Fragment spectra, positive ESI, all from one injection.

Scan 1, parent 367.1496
(61.011 20) / (70.066 49) = C4H8N+ / (76.022 19) / (76.040 14) = C2H6NO2+ / (81.070 14) = C6H9+ / (84.045 29) = C4H6NO+ / (84.081 22) = C5H10N+ / (88.022 100) / (114.055 14) = C5H8NO2+ / (130.065 18) = C9H8N+ / (144.081 21) = C10H10N+ / (146.060 36) = C9H8NO+ / (156.081 20) = C11H10N+ / (188.070 34) = C11H10NO2+ / (191.048 59) / (229.097 42) = C13H13N2O2+ / (239.051 19) / (349.138 39) = C17H21N2O6+ (loss of H2O)
Call: Ion formula probably C17H23N2O7+. The call may need more than this one scan. tR 69 s.

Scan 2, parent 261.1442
(67.055 5) = C5H7+ / (69.070 8) = C5H9+ / (70.066 32) = C4H8N+ / (72.081 26) = C4H10N+ / (84.045 38) = C4H6NO+ / (84.081 12) = C5H10N+ / (86.097 100) = C5H12N+ / (102.055 6) = C4H8NO2+ / (120.081 5) = C8H10N+ / (127.087 6) = C6H11N2O+ / (129.102 6) = C6H13N2O+ / (130.050 9) = C5H8NO3+ / (132.102 27) = C6H14NO2+ / (144.065 6) = C6H10NO3+ / (148.060 6) = C5H10NO4+ / (162.076 15) = C6H12NO4+ (loss of C5H9NO) / (198.112 5) = C10H16NO3+ (loss of CH5NO2) / (244.117 5) = C11H18NO5+ (loss of NH3)
Call: [M+H]+ of C11H20N2O5; a weak lead is gamma-Glutamylleucine, CC(C)CC(NC(=O)CCC(N)C(=O)O)C(=O)O or something close to it. Class: Carboxylic acids and derivatives. tR 72 s.
Structure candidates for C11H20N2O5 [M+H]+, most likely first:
  gamma-Glutamylleucine, CC(C)CC(NC(=O)CCC(N)C(=O)O)C(=O)O: 0.21
  gamma-Glu-Ile, CCC(C)C(NC(=O)CCC(N)C(=O)O)C(=O)O: 0.17
  2-[[(4S)-4-amino-4-carboxybutanoyl]amino]hexanoic acid, CCCCC(NC(=O)CCC(N)C(=O)O)C(=O)O: 0.03
  not listed: 0.59

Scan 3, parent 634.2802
(70.066 46) = C4H8N+ / (72.081 6) = C4H10N+ / (84.045 8) = C4H6NO+ / (84.081 22) = C5H10N+ / (86.097 7) = C5H12N+ / (97.029 7) = C5H5O2+ / (98.060 8) = C5H8NO+ / (129.102 11) = C6H13N2O+ / (136.062 24) = C5H6N5+ / (188.071 7) = C11H10NO2+ / (213.123 7) = C10H17N2O3+ / (303.142 15) / (347.168 18) / (446.201 7) / (487.227 14) / (533.237 12) / (590.251 14) / (634.280 100) = C26H41N7NaO10+ (precursor)
Call: Ion formula probably C26H41N7NaO10+. Another ion of the same compound would help confirm this. tR 73 s.

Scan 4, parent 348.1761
(60.045 20) = C2H6NO+ / (70.066 100) = C4H8N+ / (72.081 24) = C4H10N+ / (74.060 20) = C3H8NO+ / (84.045 37) = C4H6NO+ / (84.081 42) = C5H10N+ / (85.029 13) = C4H5O2+ / (86.097 59) = C5H12N+ / (102.055 12) = C4H8NO2+ / (129.102 20) = C6H13N2O+ / (130.065 23) = C9H8N+ / (136.062 98) = C4H10NO4+ / (146.060 20) = C9H8NO+ / (152.057 35) / (156.081 12) = C11H10N+ / (188.071 17) = C11H10NO2+ / (201.123 13) = C9H17N2O3+ / (217.082 17) = C8H13N2O5+
Call: C14H26N3O7+; most likely C14H25N3O7 as [M+H]+. No structure assigned. tR 75 s.
Structure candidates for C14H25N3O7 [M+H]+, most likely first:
  Thr-Asp-Leu, CC(C)CC(NC(=O)C(CC(=O)O)NC(=O)C(N)C(C)O)C(=O)O: 0.08
  Thr-Asp-Ile, CCC(C)C(NC(=O)C(CC(=O)O)NC(=O)C(N)C(C)O)C(=O)O: 0.05
  Ser-Glu-Leu, CC(C)CC(NC(=O)C(CCC(=O)O)NC(=O)C(N)CO)C(=O)O: 0.05
  not listed: 0.82

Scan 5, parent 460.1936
(70.066 35) = C4H8N+ / (72.081 12) = C4H10N+ / (84.045 9) = C4H6NO+ / (84.081 17) = C5H10N+ / (86.097 14) = C5H12N+ / (129.102 9) = C6H13N2O+ / (136.061 5) / (152.056 11) / (153.064 8) / (163.061 5) / (166.072 9) / (179.080 5) / (180.088 98) / (181.092 8) / (194.103 31) / (313.140 100) / (314.143 15) / (331.150 20) = C12H21N5O6+•
Call: Likely 5-methyltetrahydrofolic acid, CN1c2c(nc(N)[nH]c2=O)NCC1CNc1ccc(C(=O)NC(CCC(=O)O)C(=O)O)cc1 (C20H25N7O6, [M+H]+). tR 75 s.
Structure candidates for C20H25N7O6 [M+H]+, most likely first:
  5-methyltetrahydrofolic acid, CN1c2c(nc(N)[nH]c2=O)NCC1CNc1ccc(C(=O)NC(CCC(=O)O)C(=O)O)cc1: 0.75
  Nc1nc2c(c(=O)[nH]1)NC(CCNc1ccc(C(=O)NC(CCC(=O)O)C(=O)O)cc1)CN2: 0.06
  NC1NC(=O)C2=C(NCC3CN(c4ccc(C(=O)NC(CCC(=O)O)C(=O)O)cc4)CN23)N1: 0.06
  Cn1c(N)nc(=O)c2c1NCC(CNc1ccc(C(=O)NC(CCC(=O)O)C(=O)O)cc1)N2: 0.04
  not listed: 0.09

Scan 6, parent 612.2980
(70.066 100) = C4H8N+ / (127.087 13) = C6H11N2O+ / (155.081 21) = C7H11N2O2+ / (171.113 7) = C8H15N2O2+ / (181.097 5) = C9H13N2O2+ / (185.092 5) = C8H13N2O3+ / (231.043 7) / (238.118 4) / (260.124 11) = C10H18N3O5+ / (335.171 5) / (353.181 4) / (355.073 6) / (612.297 29) = C26H42N7O10+ (precursor)
Call: C26H42N7O10+; most likely C26H41N7O10 as [M+H]+. No structure assigned. Class: Polypeptides. tR 81 s.

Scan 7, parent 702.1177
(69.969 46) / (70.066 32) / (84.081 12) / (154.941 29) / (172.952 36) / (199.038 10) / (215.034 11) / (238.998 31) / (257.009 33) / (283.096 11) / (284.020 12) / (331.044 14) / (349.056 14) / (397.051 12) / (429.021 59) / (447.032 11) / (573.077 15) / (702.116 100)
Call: Losses from the precursor: C5H7NO3 to 573.077. Fragments with one fitting formula: 84.081 C5H10N+, 70.066 C4H8N+. Possible markers: 84.081 (lysine or pipecolate immonium), 70.066 (proline immonium). No confident formula. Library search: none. tR 84 s.

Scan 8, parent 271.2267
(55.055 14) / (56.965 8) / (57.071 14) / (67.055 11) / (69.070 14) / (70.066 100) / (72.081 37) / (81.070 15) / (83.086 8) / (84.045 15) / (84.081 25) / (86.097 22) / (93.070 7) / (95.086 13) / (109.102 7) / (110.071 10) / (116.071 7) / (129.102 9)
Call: Fragments with one fitting formula: 109.102 C8H13+, 95.086 C7H11+, 83.086 C6H11+, 81.070 C6H9+, 70.066 C4H8N+, 69.070 C5H9+, 67.055 C5H7+, 57.071 C4H9+, 55.055 C4H7+. Possible markers: 70.066 (proline immonium). No confident formula. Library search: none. tR 86 s.

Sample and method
Organism: Mus musculus
Acquired on: Q Exactive Plus
Preparation in this study: Tissue homogenised in water, extracted with 50% methanol then 3:1 dichloromethane:methanol, pooled; Kinetex C8 UHPLC, Q Exactive Plus, positive mode data-dependent MS/MS.
Method: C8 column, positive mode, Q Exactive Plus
Material: liver
Time: 17 days after infection
Treatment: infected, vehicle (water)
Strain: C3H/HeJ
Health: acute Chagas disease
Dataset: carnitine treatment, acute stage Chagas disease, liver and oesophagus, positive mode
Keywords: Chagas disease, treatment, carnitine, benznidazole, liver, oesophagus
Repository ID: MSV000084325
